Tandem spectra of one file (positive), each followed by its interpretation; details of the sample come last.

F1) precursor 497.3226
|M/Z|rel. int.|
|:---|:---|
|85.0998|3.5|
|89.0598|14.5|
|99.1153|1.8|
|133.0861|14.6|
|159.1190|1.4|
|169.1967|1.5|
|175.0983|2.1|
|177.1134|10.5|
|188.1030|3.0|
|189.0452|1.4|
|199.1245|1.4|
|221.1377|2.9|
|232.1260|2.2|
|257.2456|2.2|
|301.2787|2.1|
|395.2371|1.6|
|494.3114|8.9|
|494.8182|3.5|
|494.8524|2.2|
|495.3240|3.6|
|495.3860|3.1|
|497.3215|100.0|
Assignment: Small ions: 133.0861 C6H13O3+, 89.0598 C4H9O2+. Possible markers: 133.0861 (polyethylene glycol unit), 89.0598 (polyethylene glycol unit). Formula: undetermined. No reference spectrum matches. Elutes at 390 s.

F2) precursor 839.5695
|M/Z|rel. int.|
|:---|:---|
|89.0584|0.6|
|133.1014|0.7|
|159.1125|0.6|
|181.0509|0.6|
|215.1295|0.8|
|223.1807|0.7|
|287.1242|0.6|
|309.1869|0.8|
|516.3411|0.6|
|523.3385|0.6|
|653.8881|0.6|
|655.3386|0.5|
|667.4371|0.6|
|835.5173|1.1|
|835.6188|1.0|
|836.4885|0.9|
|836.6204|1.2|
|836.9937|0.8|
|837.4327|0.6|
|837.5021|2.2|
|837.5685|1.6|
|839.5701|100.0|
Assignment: Ion formula probably C41H84NaO15+. This ion alone may not settle the call. Elutes at 391 s.

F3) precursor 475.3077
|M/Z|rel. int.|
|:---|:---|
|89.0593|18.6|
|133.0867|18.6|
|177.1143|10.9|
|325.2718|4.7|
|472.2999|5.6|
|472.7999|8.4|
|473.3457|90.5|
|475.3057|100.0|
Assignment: Small ions: 133.0867 C6H13O3+, 89.0593 C4H9O2+. Possible markers: 133.0867 (polyethylene glycol unit), 89.0593 (polyethylene glycol unit). Formula: undetermined. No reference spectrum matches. Elutes at 391 s.

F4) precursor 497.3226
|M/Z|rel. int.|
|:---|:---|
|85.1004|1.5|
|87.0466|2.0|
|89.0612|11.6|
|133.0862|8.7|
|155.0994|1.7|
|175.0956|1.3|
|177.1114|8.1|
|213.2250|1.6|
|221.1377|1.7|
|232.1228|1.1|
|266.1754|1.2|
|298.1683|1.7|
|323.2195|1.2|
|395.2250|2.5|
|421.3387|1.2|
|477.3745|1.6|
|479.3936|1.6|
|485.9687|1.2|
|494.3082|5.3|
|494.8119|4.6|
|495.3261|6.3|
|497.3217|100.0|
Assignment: Small ions: 133.0862 C6H13O3+, 85.1004 C6H13+. Possible markers: 133.0862 (polyethylene glycol unit). Formula: undetermined. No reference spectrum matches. Elutes at 392 s.

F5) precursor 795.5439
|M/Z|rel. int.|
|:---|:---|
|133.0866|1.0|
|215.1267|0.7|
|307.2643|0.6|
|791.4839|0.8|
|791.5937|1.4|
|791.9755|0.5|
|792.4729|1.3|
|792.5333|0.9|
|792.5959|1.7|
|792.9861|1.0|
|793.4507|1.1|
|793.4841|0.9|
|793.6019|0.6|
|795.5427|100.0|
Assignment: Ion formula probably C39H80NaO14+. This ion alone may not settle the call. Elutes at 393 s.

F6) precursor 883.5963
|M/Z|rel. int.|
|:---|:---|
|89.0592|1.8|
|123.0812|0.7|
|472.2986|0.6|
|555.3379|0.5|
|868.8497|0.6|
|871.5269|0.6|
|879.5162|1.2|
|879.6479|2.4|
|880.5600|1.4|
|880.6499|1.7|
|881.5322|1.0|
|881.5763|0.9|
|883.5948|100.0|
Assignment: Small ions: 123.0812 C8H11O+, 89.0592 C4H9O2+. Possible markers: 89.0592 (polyethylene glycol unit). Formula: undetermined. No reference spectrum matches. Elutes at 393 s.

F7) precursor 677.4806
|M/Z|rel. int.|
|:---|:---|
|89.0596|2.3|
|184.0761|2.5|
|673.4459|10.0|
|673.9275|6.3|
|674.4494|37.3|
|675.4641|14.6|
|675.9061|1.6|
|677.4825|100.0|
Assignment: Ion formula probably C34H70NaO11+. This ion alone may not settle the call. Elutes at 393 s.

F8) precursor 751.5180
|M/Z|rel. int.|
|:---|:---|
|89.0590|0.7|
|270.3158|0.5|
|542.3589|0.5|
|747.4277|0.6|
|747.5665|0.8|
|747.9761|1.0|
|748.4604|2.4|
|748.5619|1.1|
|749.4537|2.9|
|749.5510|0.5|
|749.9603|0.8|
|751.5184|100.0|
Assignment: Ion formula probably C37H76NaO13+. This ion alone may not settle the call. Elutes at 394 s.

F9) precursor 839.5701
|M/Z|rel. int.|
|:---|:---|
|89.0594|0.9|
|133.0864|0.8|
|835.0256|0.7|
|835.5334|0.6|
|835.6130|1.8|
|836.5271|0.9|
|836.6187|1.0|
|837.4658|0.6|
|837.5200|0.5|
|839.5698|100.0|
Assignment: Ion formula probably C41H84NaO15+. This ion alone may not settle the call. Elutes at 394 s.

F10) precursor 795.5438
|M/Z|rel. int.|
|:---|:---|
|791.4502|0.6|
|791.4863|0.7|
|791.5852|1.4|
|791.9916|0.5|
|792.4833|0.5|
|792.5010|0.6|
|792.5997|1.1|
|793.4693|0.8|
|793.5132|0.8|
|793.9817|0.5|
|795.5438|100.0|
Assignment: Ion formula probably C39H80NaO14+. This ion alone may not settle the call. Elutes at 395 s.

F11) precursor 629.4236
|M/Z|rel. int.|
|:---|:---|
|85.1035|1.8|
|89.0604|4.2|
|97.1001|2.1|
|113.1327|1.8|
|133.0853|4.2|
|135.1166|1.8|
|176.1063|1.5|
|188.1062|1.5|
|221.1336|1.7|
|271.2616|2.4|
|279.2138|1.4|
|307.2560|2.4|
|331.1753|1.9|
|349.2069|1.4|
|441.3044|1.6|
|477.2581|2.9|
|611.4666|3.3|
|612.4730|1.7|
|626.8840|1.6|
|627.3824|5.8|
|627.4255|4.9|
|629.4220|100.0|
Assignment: Small ions: 135.1166 C10H15+, 113.1327 C8H17+, 89.0604 C4H9O2+. Possible markers: 89.0604 (polyethylene glycol unit). Formula: undetermined. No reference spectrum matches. Elutes at 395 s.

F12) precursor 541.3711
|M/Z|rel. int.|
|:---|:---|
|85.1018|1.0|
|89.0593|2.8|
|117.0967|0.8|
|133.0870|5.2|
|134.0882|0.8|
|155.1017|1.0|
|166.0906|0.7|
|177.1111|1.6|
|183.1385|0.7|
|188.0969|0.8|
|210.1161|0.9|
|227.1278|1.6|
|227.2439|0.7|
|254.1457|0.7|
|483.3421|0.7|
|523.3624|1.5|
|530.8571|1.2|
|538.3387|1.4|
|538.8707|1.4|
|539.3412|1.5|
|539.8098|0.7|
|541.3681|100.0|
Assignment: Small ions: 89.0593 C4H9O2+, 85.1018 C6H13+. Possible markers: 89.0593 (polyethylene glycol unit). Formula: undetermined. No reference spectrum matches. Elutes at 396 s.

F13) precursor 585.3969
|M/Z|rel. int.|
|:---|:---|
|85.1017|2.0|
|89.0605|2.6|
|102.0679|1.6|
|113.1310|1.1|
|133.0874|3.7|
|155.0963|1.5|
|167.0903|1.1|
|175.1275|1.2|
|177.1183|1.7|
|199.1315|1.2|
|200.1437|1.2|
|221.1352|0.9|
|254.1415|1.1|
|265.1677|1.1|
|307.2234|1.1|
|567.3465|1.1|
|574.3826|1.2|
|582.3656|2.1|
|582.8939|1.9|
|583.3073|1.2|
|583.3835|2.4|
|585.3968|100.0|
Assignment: Ion formula probably C30H58NaO9+. This spectrum alone may not be enough to confirm it. Elutes at 396 s.

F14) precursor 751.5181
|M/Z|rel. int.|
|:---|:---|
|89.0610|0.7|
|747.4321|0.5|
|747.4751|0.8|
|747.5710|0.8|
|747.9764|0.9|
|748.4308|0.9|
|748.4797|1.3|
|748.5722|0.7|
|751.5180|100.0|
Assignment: Ion formula probably C37H76NaO13+. This ion alone may not settle the call. Elutes at 396 s.

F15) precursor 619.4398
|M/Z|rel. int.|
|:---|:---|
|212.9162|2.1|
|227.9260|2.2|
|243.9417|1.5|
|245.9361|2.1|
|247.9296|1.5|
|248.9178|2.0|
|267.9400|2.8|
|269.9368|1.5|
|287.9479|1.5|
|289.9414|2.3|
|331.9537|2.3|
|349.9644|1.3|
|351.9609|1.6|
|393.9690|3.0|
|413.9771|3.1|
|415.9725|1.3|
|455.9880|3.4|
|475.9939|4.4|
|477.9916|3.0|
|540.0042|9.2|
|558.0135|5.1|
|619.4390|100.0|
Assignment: Composition C31H64NaO10+; not identified further. This ion alone may not settle the call. Elutes at 397 s.

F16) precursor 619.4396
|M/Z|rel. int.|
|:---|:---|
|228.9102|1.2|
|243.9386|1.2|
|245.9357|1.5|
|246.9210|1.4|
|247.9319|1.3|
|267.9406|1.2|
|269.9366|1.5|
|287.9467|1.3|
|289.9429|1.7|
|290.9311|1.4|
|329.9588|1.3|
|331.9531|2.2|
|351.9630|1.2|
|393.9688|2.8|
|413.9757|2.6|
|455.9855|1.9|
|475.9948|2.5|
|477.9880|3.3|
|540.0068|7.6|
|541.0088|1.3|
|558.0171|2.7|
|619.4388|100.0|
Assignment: Composition C31H64NaO10+; not identified further. This ion alone may not settle the call. Elutes at 398 s.

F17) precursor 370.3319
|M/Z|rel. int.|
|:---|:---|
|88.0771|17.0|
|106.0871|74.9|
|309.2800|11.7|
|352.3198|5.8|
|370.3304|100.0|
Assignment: Composition C22H44NO3+; not identified further. A better scan would help confirm this. Elutes at 398 s.

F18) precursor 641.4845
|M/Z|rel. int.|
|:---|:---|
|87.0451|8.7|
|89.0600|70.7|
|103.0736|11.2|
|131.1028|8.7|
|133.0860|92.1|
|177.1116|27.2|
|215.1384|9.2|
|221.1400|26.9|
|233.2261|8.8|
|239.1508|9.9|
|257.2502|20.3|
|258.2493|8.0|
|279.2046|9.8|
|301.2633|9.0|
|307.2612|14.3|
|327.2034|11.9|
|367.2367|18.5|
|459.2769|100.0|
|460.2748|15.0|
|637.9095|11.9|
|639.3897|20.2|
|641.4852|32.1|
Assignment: Ion formula probably C33H69O11+. A better scan would help confirm this. Elutes at 399 s.

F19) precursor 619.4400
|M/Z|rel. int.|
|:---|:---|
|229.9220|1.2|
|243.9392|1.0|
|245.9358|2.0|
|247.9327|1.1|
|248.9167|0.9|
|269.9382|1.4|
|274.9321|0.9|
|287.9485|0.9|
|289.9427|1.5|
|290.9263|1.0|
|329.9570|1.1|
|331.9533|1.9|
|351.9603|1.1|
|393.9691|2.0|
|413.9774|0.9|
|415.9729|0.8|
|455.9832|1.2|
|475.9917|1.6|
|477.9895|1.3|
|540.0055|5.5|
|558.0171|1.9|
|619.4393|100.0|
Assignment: Composition C31H64NaO10+; not identified further. This ion alone may not settle the call. Elutes at 399 s.

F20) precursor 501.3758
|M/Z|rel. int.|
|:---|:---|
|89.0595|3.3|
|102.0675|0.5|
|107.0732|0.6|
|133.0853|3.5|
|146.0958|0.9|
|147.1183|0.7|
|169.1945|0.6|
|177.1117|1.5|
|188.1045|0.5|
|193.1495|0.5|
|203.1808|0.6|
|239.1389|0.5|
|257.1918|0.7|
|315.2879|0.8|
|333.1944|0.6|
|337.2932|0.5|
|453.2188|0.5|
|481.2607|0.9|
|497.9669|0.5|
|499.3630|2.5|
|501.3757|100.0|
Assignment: Ion formula probably C26H54NaO7+. A better scan would help confirm this. Elutes at 402 s.

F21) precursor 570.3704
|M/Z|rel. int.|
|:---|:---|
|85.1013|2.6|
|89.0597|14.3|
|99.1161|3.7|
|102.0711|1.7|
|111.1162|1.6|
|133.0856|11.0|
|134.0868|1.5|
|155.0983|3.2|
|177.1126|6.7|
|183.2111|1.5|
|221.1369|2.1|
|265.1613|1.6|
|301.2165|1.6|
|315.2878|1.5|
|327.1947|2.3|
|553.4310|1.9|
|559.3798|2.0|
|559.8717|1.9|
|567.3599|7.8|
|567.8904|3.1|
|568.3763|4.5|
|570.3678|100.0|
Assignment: Small ions: 99.1161 C7H15+, 89.0597 C4H9O2+, 85.1013 C6H13+. Possible markers: 89.0597 (polyethylene glycol unit). Formula: undetermined. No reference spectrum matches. Elutes at 404 s.

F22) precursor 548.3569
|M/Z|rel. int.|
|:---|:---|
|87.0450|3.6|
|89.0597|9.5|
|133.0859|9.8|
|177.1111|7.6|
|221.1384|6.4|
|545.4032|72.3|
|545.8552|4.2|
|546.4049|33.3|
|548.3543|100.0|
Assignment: Small ions: 133.0859 C6H13O3+, 89.0597 C4H9O2+. Formula: undetermined. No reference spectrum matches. Elutes at 405 s.
